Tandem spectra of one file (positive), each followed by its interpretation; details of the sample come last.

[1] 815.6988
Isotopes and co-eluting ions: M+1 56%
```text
184.0733/1.00 C5H15NO4P+
573.3065/0.10
778.9210/0.11
780.5208/0.09
```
C47H96N2O6P+; most likely C47H95N2O6P as [M+H]+. No structure assigned. Likely class: Sphingolipids. Retention time: 256 s. CE 30.

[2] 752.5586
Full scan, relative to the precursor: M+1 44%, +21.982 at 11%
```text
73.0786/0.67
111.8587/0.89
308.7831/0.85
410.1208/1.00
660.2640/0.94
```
Tentative composition C43H79NO7P+. Some main peaks are unassigned, so the spectrum may be mixed. Retention time: 257 s. CE 30.

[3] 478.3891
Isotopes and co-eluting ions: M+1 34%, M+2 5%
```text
88.1128/1.00 C5H14N+
102.1282/0.11 C6H16N+
241.1588/0.02
313.2350/0.03
```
Tentative composition C29H52NO4+. Retention time: 257 s. CE 30.

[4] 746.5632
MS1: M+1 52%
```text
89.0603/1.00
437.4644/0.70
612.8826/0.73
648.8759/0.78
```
Tentative composition C37H80NO13+. A better scan would help confirm this. Retention time: 258 s. CE 30.

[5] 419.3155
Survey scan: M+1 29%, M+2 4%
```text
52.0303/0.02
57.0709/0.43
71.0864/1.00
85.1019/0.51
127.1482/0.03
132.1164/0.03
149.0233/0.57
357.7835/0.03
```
No formula scored well. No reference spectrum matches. Retention time: 259 s. CE 30.

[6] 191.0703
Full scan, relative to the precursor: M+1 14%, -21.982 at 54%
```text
55.8941/0.03
56.8933/0.02
61.8966/0.02
68.0049/0.03
93.0167/0.03
149.0233/1.00 C8H5O3+ (C3H6 lost)
161.0281/0.03
```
Composition C11H11O3+; not identified further. A better scan would help confirm this. Retention time: 259 s. CE 30.
Ranked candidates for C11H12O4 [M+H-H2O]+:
- 2-propoxycarbonylbenzoic acid, CCCOC(=O)c1ccccc1C(=O)O: 0.36
- not listed: 0.64

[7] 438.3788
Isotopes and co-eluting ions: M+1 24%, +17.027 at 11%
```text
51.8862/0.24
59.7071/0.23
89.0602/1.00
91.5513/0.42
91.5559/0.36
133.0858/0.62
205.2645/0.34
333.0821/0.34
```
Composition C23H52NO6+; not identified further. A better scan would help confirm this. Some main peaks are unassigned, so the spectrum may be mixed. Retention time: 259 s. CE 30.

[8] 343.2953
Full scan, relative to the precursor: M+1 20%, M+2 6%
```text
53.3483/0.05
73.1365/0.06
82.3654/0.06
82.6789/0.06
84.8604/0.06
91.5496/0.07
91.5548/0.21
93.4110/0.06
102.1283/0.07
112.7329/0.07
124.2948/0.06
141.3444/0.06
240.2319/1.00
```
Composition C19H39N2O3+; not identified further. A better scan would help confirm this. Retention time: 259 s. CE 30.

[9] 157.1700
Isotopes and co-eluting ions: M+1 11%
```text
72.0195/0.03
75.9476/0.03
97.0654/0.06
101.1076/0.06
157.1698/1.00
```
Tentative composition C9H21N2+. A better scan would help confirm this. Retention time: 260 s. CE 30.

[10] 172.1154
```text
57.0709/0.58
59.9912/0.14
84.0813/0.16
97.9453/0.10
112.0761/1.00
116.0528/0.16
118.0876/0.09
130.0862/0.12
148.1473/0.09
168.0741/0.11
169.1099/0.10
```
Tentative composition C9H18NS+. The call may need more than this one scan. The spectrum may be mixed. Retention time: 261 s. CE 30.

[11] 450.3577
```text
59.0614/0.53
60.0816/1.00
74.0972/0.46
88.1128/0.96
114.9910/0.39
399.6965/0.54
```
Tentative composition C27H48NO4+. Another ion of the same compound would help confirm this. The spectrum may be mixed. Retention time: 261 s. CE 30.

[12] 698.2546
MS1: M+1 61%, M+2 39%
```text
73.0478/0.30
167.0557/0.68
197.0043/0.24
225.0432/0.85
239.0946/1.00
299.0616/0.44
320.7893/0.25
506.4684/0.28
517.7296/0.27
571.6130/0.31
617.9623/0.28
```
Reads as siloxane background ion. Retention time: 262 s. CE 30.

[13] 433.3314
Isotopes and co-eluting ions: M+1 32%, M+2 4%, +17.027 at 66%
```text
57.0708/0.59 C4H9+
62.0312/0.39
71.0864/0.99 C5H11+
85.1017/1.00 C6H13+
90.1223/0.47
149.0233/0.93 C8H5O3+
282.0540/0.56
361.7321/0.63
368.7771/0.54
```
C27H45O4+; most likely C27H44O4 as [M+H]+. No structure assigned. Likely class: Benzene and substituted derivatives. Retention time: 262 s. CE 30.
Ranked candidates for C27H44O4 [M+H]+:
- CC(C)CCCCCCCOC(=O)c1ccccc1C(=O)OCCCCCCC(C)C: 0.14
- 2-O-decyl 1-O-nonyl benzene-1,2-dicarboxylate, CCCCCCCCCCOC(=O)c1ccccc1C(=O)OCCCCCCCCC: 0.09
- not listed: 0.77

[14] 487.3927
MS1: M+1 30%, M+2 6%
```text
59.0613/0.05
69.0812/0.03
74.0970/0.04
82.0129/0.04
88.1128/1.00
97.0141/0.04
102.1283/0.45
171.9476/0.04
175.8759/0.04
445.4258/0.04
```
Formula candidates: C27H55N2O3S+, score 0.12. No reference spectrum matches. Retention time: 263 s. CE 30.

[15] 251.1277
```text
59.0502/0.66 C3H7O+
80.4473/0.12
91.5533/0.23
103.5589/0.10
149.0234/1.00 C8H5O3+
```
C14H19O4+; most likely C14H18O4 as [M+H]+. No structure assigned. Likely class: Benzene and substituted derivatives. A better scan would help confirm this. The spectrum may be mixed. Retention time: 265 s. CE 30.
Ranked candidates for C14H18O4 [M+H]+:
- Dipropyl phthalate, CCCOC(=O)c1ccccc1C(=O)OCCC: 0.13
- 2-O-butyl 1-O-ethyl benzene-1,2-dicarboxylate, CCCCOC(=O)c1ccccc1C(=O)OCC: 0.06
- Diisopropyl phthalate, CC(C)OC(=O)c1ccccc1C(=O)OC(C)C: 0.03
- not listed: 0.78

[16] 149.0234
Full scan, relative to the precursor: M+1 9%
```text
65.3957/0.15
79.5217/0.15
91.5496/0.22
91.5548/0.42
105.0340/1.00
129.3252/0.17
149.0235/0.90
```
Composition C8H5O3+; not identified further. A better scan would help confirm this. Retention time: 267 s. CE 30.

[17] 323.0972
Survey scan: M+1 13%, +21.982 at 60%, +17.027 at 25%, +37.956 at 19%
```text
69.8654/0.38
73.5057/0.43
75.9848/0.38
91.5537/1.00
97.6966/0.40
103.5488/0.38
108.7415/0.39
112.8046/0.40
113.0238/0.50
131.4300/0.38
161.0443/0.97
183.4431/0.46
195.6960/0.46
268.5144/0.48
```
Tentative composition C12H19O10+. A better scan would help confirm this. Some main peaks are unassigned, so the spectrum may be mixed. Retention time: 267 s. CE 30.

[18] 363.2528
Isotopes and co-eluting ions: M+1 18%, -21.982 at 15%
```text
57.0707/0.94 C4H9+
69.3210/0.25
104.3215/0.28
115.3597/0.25
149.0232/1.00 C8H5O3+
257.5006/0.27
266.5262/0.27
285.9554/0.31
```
[M+H]+ of C22H34O4; probably Diheptyl phthalate, CCCCCCCOC(=O)c1ccccc1C(=O)OCCCCCCC or a near isomer. Retention time: 267 s. CE 30.
Ranked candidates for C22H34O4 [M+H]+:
- Diisoheptyl phthalate, CC(C)CCCCOC(=O)c1ccccc1C(=O)OCCCCC(C)C: 0.30
- Diheptyl phthalate, CCCCCCCOC(=O)c1ccccc1C(=O)OCCCCCCC: 0.11
- not listed: 0.59

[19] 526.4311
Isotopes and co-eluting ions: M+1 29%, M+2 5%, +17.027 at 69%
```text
57.0705/0.20 C4H9+
58.9645/0.16
71.0860/0.23 C5H11+
74.9733/0.18
81.0730/0.19
89.0604/1.00
133.0860/0.91
198.8661/0.19
273.8700/0.22
281.1802/0.20
342.9361/0.20
431.2309/0.20
472.1100/0.25
521.3312/0.25
```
[M+NH4]+ of C27H56O8; a weak lead is CCCCCCCCCCCCCOCCOCCOCCOCCOCCOCCOCCO or something close to it. Likely class: Organooxygen compounds. A better scan would help confirm this. Retention time: 268 s. CE 30.
Ranked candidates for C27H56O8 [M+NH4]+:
- CCCCCCCCCCCCCOCCOCCOCCOCCOCCOCCOCCO: 0.65
- CC(C)CCCCCCCCCCOCCOCCOCCOCCOCCOCCOCCO: 0.03
- not listed: 0.32

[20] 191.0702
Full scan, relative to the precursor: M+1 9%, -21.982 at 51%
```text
55.1337/0.03
60.4868/0.03
67.1674/0.03
80.8099/0.03
91.5503/0.08
91.5566/0.09
112.3298/0.03
113.6246/0.03
141.2281/0.03
148.5156/0.03
149.0233/1.00 C8H5O3+ (C3H6 lost)
```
Composition C11H11O3+; not identified further. A better scan would help confirm this. Retention time: 268 s. CE 30.
Ranked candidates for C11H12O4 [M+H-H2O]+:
- 2-propoxycarbonylbenzoic acid, CCCOC(=O)c1ccccc1C(=O)O: 0.36
- not listed: 0.64

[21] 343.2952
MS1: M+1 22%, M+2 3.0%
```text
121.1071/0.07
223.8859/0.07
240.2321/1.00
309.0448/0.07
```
Composition C19H39N2O3+; not identified further. A better scan would help confirm this. Retention time: 268 s. CE 30.

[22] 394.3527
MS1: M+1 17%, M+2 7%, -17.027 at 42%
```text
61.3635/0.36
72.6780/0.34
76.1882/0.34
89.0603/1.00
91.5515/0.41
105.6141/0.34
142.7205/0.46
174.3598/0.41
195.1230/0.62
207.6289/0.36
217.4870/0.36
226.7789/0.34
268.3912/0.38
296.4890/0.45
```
Tentative composition C21H48NO5+. Some main peaks are unassigned, so the spectrum may be mixed. Retention time: 270 s. CE 30.

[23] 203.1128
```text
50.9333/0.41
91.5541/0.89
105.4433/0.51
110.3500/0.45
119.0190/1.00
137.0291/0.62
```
Probably not a sample metabolite as such: magnesium adduct ion, MgC8H19O4+. A better scan would help confirm this. The spectrum may be mixed. Retention time: 270 s. CE 30.

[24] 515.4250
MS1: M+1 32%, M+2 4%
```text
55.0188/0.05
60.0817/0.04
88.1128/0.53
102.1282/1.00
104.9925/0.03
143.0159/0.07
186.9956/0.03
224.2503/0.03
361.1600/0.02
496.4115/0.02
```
No formula scored well. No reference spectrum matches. Retention time: 271 s. CE 30.

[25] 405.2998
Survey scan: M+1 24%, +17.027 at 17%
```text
57.0709/0.72 C4H9+
65.0559/0.41
71.0863/0.95 C5H11+
99.9808/0.42
149.0233/1.00 C8H5O3+
183.0674/0.44
268.2045/0.42
283.1194/0.51
305.9689/0.58
400.0421/0.47
```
C25H41O4+; most likely C25H40O4 as [M+H]+. No structure assigned. Likely class: Benzene and substituted derivatives. Retention time: 271 s. CE 30.
Ranked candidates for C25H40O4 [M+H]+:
- CC(C)CCCCCCOC(=O)c1ccccc1C(=O)OCCCCCC(C)C: 0.22
- CCCCC(CC)COC(=O)c1ccccc1C(=O)OCCCCCCC(C)C: 0.08
- 2-(15-methylhexadecoxycarbonyl)benzoic acid, CC(C)CCCCCCCCCCCCCCOC(=O)c1ccccc1C(=O)O: 0.04
- 2-O-(7-methyloctyl) 1-O-octyl benzene-1,2-dicarboxylate, CCCCCCCCOC(=O)c1ccccc1C(=O)OCCCCCCC(C)C: 0.04
- CC(C)CCCCCCCCCCCOC(=O)c1ccccc1C(=O)OC(C)C: 0.04
- not listed: 0.58

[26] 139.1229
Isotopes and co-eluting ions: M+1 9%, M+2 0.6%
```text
83.0611/0.03 C4H7N2+ (C4H8 lost)
96.0692/0.01
109.0765/0.01 C6H9N2+ (C2H6 lost)
110.0843/0.05
139.1229/1.00 C8H15N2+ (precursor)
```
C8H15N2+; most likely C8H14N2 as [M+H]+. No structure assigned. Retention time: 272 s. CE 30.

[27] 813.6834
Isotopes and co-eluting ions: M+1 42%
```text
77.2143/0.06
78.5758/0.06
91.5516/0.21
91.5570/0.09
184.0735/1.00 C5H15NO4P+
268.3891/0.08
282.0550/0.08
287.6036/0.08
```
Probably SM 42:2;O2, C47H93N2O6P, as [M+H]+. A better scan would help confirm this. Retention time: 272 s. CE 30.

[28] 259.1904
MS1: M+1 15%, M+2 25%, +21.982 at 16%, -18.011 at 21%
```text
101.0599/1.00 C5H9O2+
111.0443/0.50 C6H7O2+
129.0546/0.65 C6H9O3+
212.8030/0.50
```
[M+H]+ of C14H26O4; probably dibutyladipate, CCCCOC(=O)CCCCC(=O)OCCCC or a near isomer. Retention time: 273 s. CE 30.
Ranked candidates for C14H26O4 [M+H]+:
- dibutyladipate, CCCCOC(=O)CCCCC(=O)OCCCC: 0.47
- Diisobutyl adipate, CC(C)COC(=O)CCCCC(=O)OCC(C)C: 0.33
- 1-O-butyl 6-O-(2-methylpropyl) hexanedioate, CCCCOC(=O)CCCCC(=O)OCC(C)C: 0.05
- 6-octoxy-6-oxohexanoic acid, CCCCCCCCOC(=O)CCCCC(=O)O: 0.04
- not listed: 0.11

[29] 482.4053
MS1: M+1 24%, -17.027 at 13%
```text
57.0709/0.32 C4H9+
88.1123/0.25
89.0603/1.00
116.1130/0.24
133.0861/0.63
176.0020/0.21
190.1635/0.28
229.7352/0.28
253.7373/0.31
423.8194/0.26
471.2366/0.25
```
Composition C25H56NO7+; not identified further. Likely class: Organooxygen compounds. A better scan would help confirm this. Retention time: 275 s. CE 30.

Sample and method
Organism: Homo sapiens
Mass spectrometer: Thermo Q Exactive Orbitrap
Sample: extract: methanol; material: whole blood; clinical group: maple syrup urine disease; method: reversed-phase C18, positive mode; chromatography: Reversed phase; Phenomenex Kinetex C18 (30 x 2.1mm,1.7um); disease state: MSUD
Study: Untargeted lipidomics characterization of blood samples from patients with maple syrup urine disease (MSUD) in comparison to healthy controls
